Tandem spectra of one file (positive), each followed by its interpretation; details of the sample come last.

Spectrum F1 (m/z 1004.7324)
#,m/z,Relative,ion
1,109.1014,57,C8H13+
2,123.1167,46,C9H15+
3,125.1326,103,C9H17+
4,131.0853,64,C10H11+
5,133.1015,60,C10H13+
6,135.1168,372,C10H15+
7,149.1321,76,C11H17+
8,173.1324,829,C13H17+
9,175.1481,59,C13H19+
10,177.1636,264,C13H21+
11,185.1319,74,C14H17+
12,189.1636,110,C14H21+
13,255.2105,143,C19H27+
14,257.2258,175,C19H29+
15,259.2419,999,C19H31+
16,401.2675,86,C25H37O4+
17,683.4631,92,C45H63O5+
18,687.4977,66,C45H67O5+
Call: Ion formula probably C65H98NO7+. It comes off at 8.6 min.

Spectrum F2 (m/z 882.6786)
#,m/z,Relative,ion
1,85.1017,652,C6H13+
2,87.0445,49,C4H7O2+
3,89.0602,46,
4,100.0761,413,C5H10NO+
5,101.0796,60,
6,115.0755,39,
7,117.0910,39,
8,127.1483,196,C9H19+
9,149.0233,999,C8H5O3+
10,167.0336,47,C8H7O4+
11,275.1645,116,C17H23O3+
12,283.2623,38,
13,293.1749,88,C17H25O4+
14,419.3155,207,C26H43O4+
Call: Ion C54H92NO8+, likely [2M+NH4]+ of C27H44O4; structure open. Another ion of the same compound would help confirm this. It comes off at 8.4 min.

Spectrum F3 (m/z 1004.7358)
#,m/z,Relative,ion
1,109.1013,43,C8H13+
2,125.1327,76,C9H17+
3,131.0854,55,C10H11+
4,133.1012,73,C10H13+
5,135.1168,292,C10H15+
6,149.1324,57,C11H17+
7,163.1481,40,
8,173.1324,758,C13H17+
9,175.1480,42,C13H19+
10,177.1636,285,C13H21+
11,185.1326,51,C14H17+
12,189.1638,92,C14H21+
13,255.2101,120,C19H27+
14,257.2266,161,C19H29+
15,259.2418,999,C19H31+
16,401.2679,64,C25H37O4+
17,683.4673,73,C45H63O5+
18,687.4985,58,C45H67O5+
Call: Ion formula probably C65H98NO7+. It comes off at 8.6 min.

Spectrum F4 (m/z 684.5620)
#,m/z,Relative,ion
1,83.0861,57,C6H11+
2,85.1017,182,C6H13+
3,87.0446,68,C4H7O2+
4,89.0602,999,
5,97.1015,70,C7H13+
6,111.1170,50,C8H15+
7,117.0912,79,C6H13O2+
8,133.0859,563,
9,177.1120,187,
10,221.1380,44,
11,341.3414,44,C22H45O2+
12,385.3676,34,
13,415.2532,36,
14,667.5360,77,C36H75O10+ (loss of NH3)
15,684.5605,37,C36H78NO10+ precursor
Call: Tentatively CCCCCCCCCCCCCCCCCCOCCOCCOCCOCCOCCOCCOCCOCCOCCO or a related isomer (C36H74O10, [M+NH4]+). Likely class: Organooxygen compounds. It comes off at 8.4 min.
Candidates for C36H74O10 [M+NH4]+, with the chance of each: 54% CCCCCCCCCCCCCCCCCCOCCOCCOCCOCCOCCOCCOCCOCCOCCO; 46% not listed

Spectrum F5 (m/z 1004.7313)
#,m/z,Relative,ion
1,109.1016,54,C8H13+
2,125.1325,84,C9H17+
3,131.0857,42,C10H11+
4,133.1012,61,C10H13+
5,135.1168,350,C10H15+
6,149.1324,67,C11H17+
7,163.1475,44,C12H19+
8,173.1324,788,C13H17+
9,175.1479,53,C13H19+
10,177.1637,250,C13H21+
11,185.1321,56,C14H17+
12,189.1635,124,C14H21+
13,255.2105,138,C19H27+
14,257.2263,175,C19H29+
15,259.2419,999,C19H31+
16,401.2687,91,C25H37O4+
17,683.4638,79,C45H63O5+
18,687.4971,58,C45H67O5+
Call: Ion formula probably C65H98NO7+. It comes off at 8.6 min.

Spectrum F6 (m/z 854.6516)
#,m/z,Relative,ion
1,85.1017,619,C6H13+
2,127.1482,134,C9H19+
3,149.0233,999,C8H5O3+
4,167.0337,42,C8H7O4+
5,275.1639,98,C17H23O3+
6,293.1743,76,C17H25O4+
7,419.3141,53,C26H43O4+
Call: Tentatively Diisononyl phthalate, CC(C)CCCCCCOC(=O)c1ccccc1C(=O)OCCCCCCC(C)C or a related isomer (C26H42O4, [2M+NH4]+). Another ion of the same compound would help confirm this. It comes off at 8.4 min.

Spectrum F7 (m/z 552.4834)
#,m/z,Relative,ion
1,83.0861,41,C6H11+
2,85.1017,179,C6H13+
3,87.0446,33,
4,89.0602,999,
5,97.1016,70,C7H13+
6,111.1170,39,
7,133.0859,556,
8,177.1121,166,
9,283.1749,138,C12H27O7+
10,341.3416,50,
11,535.4564,191,C30H63O7+ (loss of NH3)
Call: Tentatively CCCCCCCCCCCCCCCCCCOCCOCCOCCOCCOCCOCCO or a related isomer (C30H62O7, [M+NH4]+). Likely class: Organooxygen compounds. It comes off at 8.5 min.
Candidates for C30H62O7 [M+NH4]+, with the chance of each: 56% CCCCCCCCCCCCCCCCCCOCCOCCOCCOCCOCCOCCO; 44% not listed

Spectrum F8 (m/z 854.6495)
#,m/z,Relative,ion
1,85.1017,494,C6H13+
2,127.1482,102,C9H19+
3,149.0233,999,C8H5O3+
4,167.0332,37,
5,275.1638,86,C17H23O3+
6,293.1742,54,C17H25O4+
7,419.3158,68,C26H43O4+
Call: Tentatively Diisononyl phthalate, CC(C)CCCCCCOC(=O)c1ccccc1C(=O)OCCCCCCC(C)C or a related isomer (C26H42O4, [2M+NH4]+). Another ion of the same compound would help confirm this. It comes off at 8.5 min.

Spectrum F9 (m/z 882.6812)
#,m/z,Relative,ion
1,81.0704,45,C6H9+
2,85.1017,999,C6H13+
3,87.0446,57,C4H7O2+
4,89.0601,56,
5,99.0810,37,
6,100.0761,421,C5H10NO+
7,115.0754,46,C6H11O2+
8,127.1482,290,C9H19+
9,149.0233,898,C8H5O3+
10,167.0335,94,C8H7O4+
11,175.1326,46,C9H19O3+
12,255.2321,39,
13,275.1645,180,C17H23O3+
14,283.2632,231,C18H35O2+
15,293.1739,149,C17H25O4+
16,419.3147,279,C26H43O4+
17,441.2977,48,C28H41O4+
18,442.2995,56,C27H40NO4+
Call: Ion C54H92NO8+, likely [2M+NH4]+ of C27H44O4; structure open. Another ion of the same compound would help confirm this. It comes off at 8.3 min.

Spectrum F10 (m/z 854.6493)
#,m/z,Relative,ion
1,85.1017,873,C6H13+
2,100.0760,39,
3,127.1482,215,C9H19+
4,149.0233,999,C8H5O3+
5,167.0338,58,C8H7O4+
6,275.1642,130,C17H23O3+
7,293.1744,96,C17H25O4+
8,419.3147,121,C26H43O4+
Call: Ion formula probably C52H88NO8+. Another ion of the same compound would help confirm this. It comes off at 8.3 min.

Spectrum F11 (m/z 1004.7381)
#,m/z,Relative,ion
1,109.1012,54,C8H13+
2,125.1325,84,C9H17+
3,131.0858,62,C10H11+
4,133.1010,65,C10H13+
5,135.1168,359,C10H15+
6,149.1324,69,C11H17+
7,163.1479,57,C12H19+
8,173.1324,795,C13H17+
9,175.1477,48,C13H19+
10,177.1637,257,C13H21+
11,185.1324,60,C14H17+
12,189.1636,115,C14H21+
13,255.2112,130,C19H27+
14,257.2264,153,C19H29+
15,259.2419,999,C19H31+
16,401.2684,83,C25H37O4+
17,683.4660,95,C45H63O5+
18,687.4952,75,C45H67O5+
Call: Ion formula probably C65H98NO7+. It comes off at 8.5 min.

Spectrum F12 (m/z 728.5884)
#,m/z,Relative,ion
1,83.0861,49,C6H11+
2,85.1017,172,C6H13+
3,87.0446,76,C4H7O2+
4,89.0602,999,
5,97.1016,79,C7H13+
6,111.1171,45,C8H15+
7,117.0912,78,C6H13O2+
8,133.0859,541,
9,177.1120,170,
10,221.1380,38,
11,341.3415,43,C22H45O2+
12,711.5611,50,C38H79O11+ (loss of NH3)
13,728.5905,41,C38H82NO11+ precursor
Call: Tentatively CCCCCCCCCCCCCCCCCCOCCOCCOCCOCCOCCOCCOCCOCCOCCOCCO or a related isomer (C38H78O11, [M+NH4]+). Likely class: Organooxygen compounds. It comes off at 8.2 min.
Candidates for C38H78O11 [M+NH4]+, with the chance of each: 53% CCCCCCCCCCCCCCCCCCOCCOCCOCCOCCOCCOCCOCCOCCOCCOCCO; 47% not listed

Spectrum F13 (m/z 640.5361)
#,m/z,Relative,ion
1,83.0861,44,C6H11+
2,85.1017,180,C6H13+
3,87.0446,68,C4H7O2+
4,89.0602,999,
5,97.1017,79,C7H13+
6,111.1172,47,C8H15+
7,117.0912,60,C6H13O2+
8,133.0860,545,
9,177.1121,180,
10,221.1387,32,
11,341.3411,52,C22H45O2+
12,371.2271,47,C16H35O9+
13,385.3682,33,
14,623.5092,93,C34H71O9+ (loss of NH3)
15,640.5406,36,C34H74NO9+ precursor
Call: Tentatively CCCCCCCCCCCCCCCCCCOCCOCCOCCOCCOCCOCCOCCOCCO or a related isomer (C34H70O9, [M+NH4]+). Likely class: Organooxygen compounds. It comes off at 8.4 min.
Candidates for C34H70O9 [M+NH4]+, with the chance of each: 63% CCCCCCCCCCCCCCCCCCOCCOCCOCCOCCOCCOCCOCCOCCO; 37% not listed

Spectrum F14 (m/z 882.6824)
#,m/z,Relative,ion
1,85.1017,574,C6H13+
2,87.0446,58,C4H7O2+
3,89.0603,55,
4,91.9196,46,
5,95.0858,33,
6,99.0809,40,
7,100.0761,431,C5H10NO+
8,101.0797,53,
9,115.0756,50,C6H11O2+
10,117.0913,64,C6H13O2+
11,127.1482,155,C9H19+
12,149.0233,999,C8H5O3+
13,167.0339,56,C8H7O4+
14,275.1641,89,C17H23O3+
15,283.2623,232,C18H35O2+
16,293.1737,88,C17H25O4+
17,419.3143,81,C26H43O4+
18,433.3288,52,C27H45O4+
Call: Ion C54H92NO8+, likely [2M+NH4]+ of C27H44O4; structure open. Another ion of the same compound would help confirm this. It comes off at 8.5 min.

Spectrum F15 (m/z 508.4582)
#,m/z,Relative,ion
1,83.0860,51,C6H11+
2,84.0812,42,
3,85.1017,187,C6H13+
4,89.0602,999,
5,97.1016,56,C7H13+
6,111.1167,37,
7,126.0915,73,
8,133.0859,605,
9,151.0963,44,C6H15O4+
10,177.1122,124,
11,195.1230,32,
12,239.1485,192,C10H23O6+
13,341.3415,36,
14,491.4299,281,C28H59O6+ (loss of NH3)
Call: Tentatively 2-[2-[2-[2-(2-octadecoxyethoxy)ethoxy]ethoxy]ethoxy]ethanol, CCCCCCCCCCCCCCCCCCOCCOCCOCCOCCOCCO or a related isomer (C28H58O6, [M+NH4]+). Likely class: Organooxygen compounds. It comes off at 8.5 min.
Candidates for C28H58O6 [M+NH4]+, with the chance of each: 60% 2-[2-[2-[2-(2-octadecoxyethoxy)ethoxy]ethoxy]ethoxy]ethanol, CCCCCCCCCCCCCCCCCCOCCOCCOCCOCCOCCO; 40% not listed

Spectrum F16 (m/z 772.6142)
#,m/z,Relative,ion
1,83.0861,53,C6H11+
2,85.1017,181,C6H13+
3,87.0446,103,C4H7O2+
4,89.0602,999,C4H9O2+
5,97.1016,82,C7H13+
6,111.1170,48,C8H15+
7,117.0912,101,C6H13O2+
8,131.0702,33,
9,133.0860,533,C6H13O3+
10,177.1120,168,C8H17O4+
11,341.3410,37,
12,755.5867,41,C40H83O12+ (loss of NH3)
13,772.6154,44,C40H86NO12+ precursor
Call: Tentatively CCCCCCCCCCCCCCCCCCOCCOCCOCCOCCOCCOCCOCCOCCOCCOCCOCCO or a related isomer (C40H82O12, [M+NH4]+). Likely class: Organooxygen compounds. It comes off at 8.3 min.
Candidates for C40H82O12 [M+NH4]+, with the chance of each: 52% CCCCCCCCCCCCCCCCCCOCCOCCOCCOCCOCCOCCOCCOCCOCCOCCOCCO; 48% not listed

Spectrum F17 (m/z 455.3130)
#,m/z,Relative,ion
1,81.0703,19,C6H9+
2,111.9658,12,
3,141.8372,12,
4,165.1026,46,
5,179.1065,17,
6,182.1020,14,
7,183.1127,15,
8,201.1235,165,C12H18NaO+
9,223.1045,15,
10,293.0758,79,
11,315.1562,48,C17H24NaO4+
12,329.1722,16,C18H26NaO4+
13,341.2432,199,C21H34NaO2+
14,356.4392,13,
15,373.0308,15,
16,375.2246,99,
17,455.3128,999,C27H44NaO4+ precursor
Call: Ion C27H44NaO4+, likely [M+Na]+ of C27H44O4; structure open. Another ion of the same compound would help confirm this. It comes off at 8.5 min.

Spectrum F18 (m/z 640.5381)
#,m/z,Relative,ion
1,83.0860,42,C6H11+
2,85.1017,159,C6H13+
3,87.0447,72,C4H7O2+
4,89.0602,999,
5,97.1016,90,C7H13+
6,111.1172,47,C8H15+
7,117.0913,60,C6H13O2+
8,133.0860,545,
9,177.1120,181,
10,221.1381,30,
11,269.2481,47,C17H33O2+
12,341.3404,43,C22H45O2+
13,371.2288,57,C16H35O9+
14,385.3674,35,
15,623.5098,112,C34H71O9+ (loss of NH3)
16,640.5461,45,
Call: Tentatively CCCCCCCCCCCCCCCCCCOCCOCCOCCOCCOCCOCCOCCOCCO or a related isomer (C34H70O9, [M+NH4]+). Likely class: Organooxygen compounds. It comes off at 8.4 min.
Candidates for C34H70O9 [M+NH4]+, with the chance of each: 63% CCCCCCCCCCCCCCCCCCOCCOCCOCCOCCOCCOCCOCCOCCO; 37% not listed

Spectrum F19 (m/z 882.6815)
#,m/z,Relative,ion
1,85.1017,830,C6H13+
2,87.0447,49,C4H7O2+
3,100.0760,473,C5H10NO+
4,101.0796,56,
5,115.0757,37,
6,117.0912,64,C6H13O2+
7,127.1480,286,C9H19+
8,149.0233,999,C8H5O3+
9,167.0341,78,C8H7O4+
10,275.1635,173,C17H23O3+
11,283.2629,67,C18H35O2+
12,293.1736,154,C17H25O4+
13,419.3139,232,C26H43O4+
14,447.4048,43,
Call: Ion C54H92NO8+, likely [2M+NH4]+ of C27H44O4; structure open. Another ion of the same compound would help confirm this. It comes off at 8.4 min.

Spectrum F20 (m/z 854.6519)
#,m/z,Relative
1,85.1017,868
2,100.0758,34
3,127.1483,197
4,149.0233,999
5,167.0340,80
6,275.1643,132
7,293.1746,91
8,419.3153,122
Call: Low-mass fragments fit 127.1483 C9H19+, 85.1017 C6H13+. It comes off at 8.3 min.

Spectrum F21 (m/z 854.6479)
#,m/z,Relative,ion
1,85.1017,957,C6H13+
2,100.0761,98,C5H10NO+
3,127.1483,221,C9H19+
4,149.0233,999,C8H5O3+
5,167.0338,81,C8H7O4+
6,275.1637,99,C17H23O3+
7,293.1746,99,C17H25O4+
8,419.3149,127,C26H43O4+
Call: Tentatively Diisononyl phthalate, CC(C)CCCCCCOC(=O)c1ccccc1C(=O)OCCCCCCC(C)C or a related isomer (C26H42O4, [2M+NH4]+). Another ion of the same compound would help confirm this. It comes off at 8.2 min.

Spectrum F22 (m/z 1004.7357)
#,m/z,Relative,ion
1,109.1014,50,C8H13+
2,125.1325,116,C9H17+
3,131.0853,67,C10H11+
4,133.1013,78,C10H13+
5,135.1169,356,C10H15+
6,149.1322,62,C11H17+
7,163.1483,53,C12H19+
8,173.1324,883,C13H17+
9,177.1638,262,C13H21+
10,185.1325,75,C14H17+
11,189.1633,101,C14H21+
12,255.2103,127,C19H27+
13,257.2261,162,C19H29+
14,259.2420,999,C19H31+
15,295.2618,72,C19H35O2+
16,401.2680,74,C25H37O4+
17,683.4701,70,C45H63O5+
18,687.4965,62,C45H67O5+
Call: Ion formula probably C65H98NO7+. It comes off at 8.4 min.

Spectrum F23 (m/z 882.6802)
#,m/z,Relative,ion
1,85.1017,999,C6H13+
2,89.0603,38,
3,99.1171,56,C7H15+
4,100.0761,254,C5H10NO+
5,117.0913,32,
6,127.1485,107,C9H19+
7,141.1637,43,C10H21+
8,149.0233,905,C8H5O3+
9,167.0337,73,C8H7O4+
10,275.1648,62,C17H23O3+
11,283.2631,363,C18H35O2+
12,293.1735,58,C17H25O4+
13,306.2853,40,
14,306.3137,41,C21H40N+
15,307.1888,45,C18H27O4+
16,433.3316,95,C27H45O4+
Call: Ion C54H92NO8+, likely [2M+NH4]+ of C27H44O4; structure open. Another ion of the same compound would help confirm this. It comes off at 8.5 min.

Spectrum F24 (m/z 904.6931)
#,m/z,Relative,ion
1,83.0861,52,C6H11+
2,85.1017,183,C6H13+
3,87.0445,144,C4H7O2+
4,89.0602,999,C4H9O2+
5,97.1015,76,C7H13+
6,111.1171,43,C8H15+
7,117.0913,124,C6H13O2+
8,131.0704,44,C6H11O3+
9,133.0860,504,C6H13O3+
10,177.1122,150,C8H17O4+
Call: Ion C46H98NO15+, likely [M+NH4]+ of C46H94O15; structure open. Likely class: Organooxygen compounds. It comes off at 8.2 min.
Candidates for C46H94O15 [M+NH4]+, with the chance of each: 48% CCCCCCCCCCCCCCCCCCOCCOCCOCCOCCOCCOCCOCCOCCOCCOCCOCCOCCOCCOCCO; 52% not listed

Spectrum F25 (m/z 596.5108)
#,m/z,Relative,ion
1,83.0861,49,C6H11+
2,85.1017,178,C6H13+
3,87.0445,42,C4H7O2+
4,89.0602,999,
5,97.1016,78,C7H13+
6,111.1171,50,C8H15+
7,117.0912,47,C6H13O2+
8,133.0859,559,
9,177.1121,179,
10,327.2011,82,C14H31O8+
11,341.3413,49,
12,385.3674,32,
13,579.4826,129,C32H67O8+ (loss of NH3)
Call: Tentatively CCCCCCCCCCCCCCCCCCOCCOCCOCCOCCOCCOCCOCCO or a related isomer (C32H66O8, [M+NH4]+). Likely class: Organooxygen compounds. It comes off at 8.3 min.
Candidates for C32H66O8 [M+NH4]+, with the chance of each: 66% CCCCCCCCCCCCCCCCCCOCCOCCOCCOCCOCCOCCOCCO; 34% not listed

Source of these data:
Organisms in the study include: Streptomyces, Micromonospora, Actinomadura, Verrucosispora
MS platform: Q Exactive
Method: Q Exactive, C18, positive mode
Extract: ethyl acetate
Medium: medium A1
Time: 7 days
Strain: PTE-009
Material: bacterial culture crude extract
Data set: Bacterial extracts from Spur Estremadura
